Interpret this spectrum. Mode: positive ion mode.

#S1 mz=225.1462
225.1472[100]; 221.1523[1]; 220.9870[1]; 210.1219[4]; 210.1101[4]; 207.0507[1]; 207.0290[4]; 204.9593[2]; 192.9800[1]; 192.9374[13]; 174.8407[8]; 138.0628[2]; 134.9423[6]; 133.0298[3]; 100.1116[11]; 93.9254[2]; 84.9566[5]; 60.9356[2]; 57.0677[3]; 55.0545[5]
Unassigned. Observed at 13.5 min.

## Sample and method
Sample origin: Mus musculus
MS platform: 6545 Q-TOF LC/MS
Health: healthy
Extract: chloroform-methanol-water (1:3:1)
Treatment: untreated
Material: bronchoalveolar lavage fluid
Latitude and longitude as deposited: 40.00 N, 83.02 W
Project: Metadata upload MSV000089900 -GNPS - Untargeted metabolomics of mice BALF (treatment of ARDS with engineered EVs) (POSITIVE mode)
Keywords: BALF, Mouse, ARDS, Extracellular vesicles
